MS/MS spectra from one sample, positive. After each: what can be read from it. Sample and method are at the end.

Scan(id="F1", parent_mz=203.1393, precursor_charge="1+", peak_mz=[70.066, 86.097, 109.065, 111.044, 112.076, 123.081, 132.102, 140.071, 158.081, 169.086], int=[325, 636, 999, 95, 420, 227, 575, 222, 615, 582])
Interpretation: Ion C9H19N2O3+, likely [M+H]+ of C9H18N2O3; structure open. Class: Carboxylic acids and derivatives. Estimated probability 0.73. RT 0.7 min.
Peak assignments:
- m/z 70.066 C4H8N+
- m/z 86.097 C5H12N+
- m/z 109.065 C7H9O+ loss of C2H10N2O2
- m/z 111.044 C6H7O2+ loss of C3H12N2O
- m/z 112.076 C6H10NO+ loss of C3H9NO2
- m/z 132.102 C6H14NO2+ loss of C3H5NO
- m/z 140.071 C7H10NO2+ loss of C2H9NO
- m/z 158.081 C7H12NO3+ loss of C2H7N
Possible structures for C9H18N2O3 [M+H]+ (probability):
- Ala-Ile, CCC(C)C(NC(=O)C(C)N)C(=O)O 6%
- Ala-Leu, CC(C)CC(NC(=O)C(C)N)C(=O)O 4%
- other 90%

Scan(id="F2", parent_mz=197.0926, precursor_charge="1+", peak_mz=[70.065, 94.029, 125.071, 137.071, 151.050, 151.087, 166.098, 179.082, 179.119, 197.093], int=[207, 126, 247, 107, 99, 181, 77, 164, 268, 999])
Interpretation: The ion is C9H13N2O3+. Estimated probability 1.00. RT 1.0 min.
Peak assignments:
- m/z 70.065 C4H8N+
- m/z 94.029 C5H4NO+
- m/z 125.071 C6H9N2O+ loss of C3H4O2
- m/z 137.071 C7H9N2O+ loss of C2H4O2
- m/z 151.050 C7H7N2O2+ loss of C2H6O
- m/z 151.087 C8H11N2O+ loss of CH2O2
- m/z 179.082 C9H11N2O2+ loss of H2O
- m/z 197.093 C9H13N2O3+ precursor

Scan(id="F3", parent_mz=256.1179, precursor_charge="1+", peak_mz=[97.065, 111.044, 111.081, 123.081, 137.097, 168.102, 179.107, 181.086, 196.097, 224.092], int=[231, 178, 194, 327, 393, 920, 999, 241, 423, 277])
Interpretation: Tentative composition C12H18NO5+. Estimated probability 0.68. RT 3.6 min.
Peak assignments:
- m/z 97.065 C6H9O+
- m/z 111.044 C6H7O2+
- m/z 111.081 C7H11O+
- m/z 137.097 C9H13O+
- m/z 168.102 C9H14NO2+ loss of C3H4O3
- m/z 179.107 C11H15O2+ loss of CH3NO3
- m/z 181.086 C10H13O3+ loss of C2H5NO2
- m/z 196.097 C10H14NO3+ loss of C2H4O2
- m/z 224.092 C11H14NO4+ loss of CH4O
Possible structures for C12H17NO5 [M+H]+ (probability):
- Rubrobramide, CC(C)CC12NC(=O)C3(O)C(=O)CC(C)(OC13)O2 20%
- CC(=O)OC12CC3CC(OC(=O)ON)(CC3C1)C2 3%
- CC12C(=O)N(CCO)C(=O)C1(CO)C1CCC2O1 3%
- other 74%

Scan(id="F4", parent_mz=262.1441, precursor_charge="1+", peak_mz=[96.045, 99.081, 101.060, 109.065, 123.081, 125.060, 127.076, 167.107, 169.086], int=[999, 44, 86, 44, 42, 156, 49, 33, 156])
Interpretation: Ion C15H20NO3+, likely [M+H]+ of C15H19NO3; structure open. Estimated probability 0.87. RT 3.6 min.
Peak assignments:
- m/z 96.045 C5H6NO+
- m/z 99.081 C6H11O+
- m/z 101.060 C5H9O2+
- m/z 109.065 C7H9O+
- m/z 125.060 C7H9O2+
- m/z 127.076 C7H11O2+
- m/z 169.086 C9H13O3+ loss of C6H7N

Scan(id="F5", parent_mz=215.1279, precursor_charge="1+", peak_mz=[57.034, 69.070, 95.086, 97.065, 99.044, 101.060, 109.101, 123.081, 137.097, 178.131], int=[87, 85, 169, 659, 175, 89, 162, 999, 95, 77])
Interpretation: Ion C11H19O4+, likely [M+H]+ of C11H18O4; structure open. Estimated probability 0.88. RT 3.8 min.
Peak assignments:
- m/z 57.034 C3H5O+
- m/z 69.070 C5H9+
- m/z 95.086 C7H11+
- m/z 97.065 C6H9O+
- m/z 99.044 C5H7O2+
- m/z 101.060 C5H9O2+
- m/z 109.101 C8H13+
- m/z 137.097 C9H13O+ loss of C2H6O3

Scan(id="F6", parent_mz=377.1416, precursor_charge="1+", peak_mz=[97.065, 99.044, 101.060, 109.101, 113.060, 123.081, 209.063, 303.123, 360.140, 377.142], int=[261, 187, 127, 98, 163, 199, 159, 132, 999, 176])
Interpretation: Candidate ion formulas, none certain: C20H25O5S+ 0.73. Assuming C20H25O5S+: assigned ions: 303.123 C17H19O5+, 209.063 C11H13O2S+, 113.060 C6H9O2+, 109.101 C8H13+, 101.060 C5H9O2+, 99.044 C5H7O2+, 97.065 C6H9O+. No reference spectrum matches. RT 4.3 min.

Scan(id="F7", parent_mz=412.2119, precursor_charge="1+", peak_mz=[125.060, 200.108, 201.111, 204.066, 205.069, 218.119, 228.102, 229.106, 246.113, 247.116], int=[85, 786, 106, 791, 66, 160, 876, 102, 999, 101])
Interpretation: Small ions: 125.060 C7H9O2+. No formula scored well. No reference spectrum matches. RT 4.9 min.

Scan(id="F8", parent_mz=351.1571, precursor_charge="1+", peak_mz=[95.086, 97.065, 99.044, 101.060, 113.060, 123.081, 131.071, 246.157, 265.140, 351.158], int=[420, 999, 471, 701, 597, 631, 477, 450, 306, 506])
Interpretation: Tentative composition C20H24NaO4+. Estimated probability 0.57. RT 5.0 min.
Peak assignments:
- m/z 95.086 C7H11+
- m/z 97.065 C6H9O+
- m/z 99.044 C5H7O2+
- m/z 101.060 C5H9O2+
- m/z 113.060 C6H9O2+
- m/z 131.071 C6H11O3+
- m/z 351.158 C20H24NaO4+ precursor

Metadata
Species: Homo sapiens
Acquired on: Q Exactive
Treatment: peroxymonosulfate bleaching
Material: tooth crown (enamel and dentin)
Method: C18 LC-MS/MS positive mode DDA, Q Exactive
Title: phase 3 300 human teeth samples
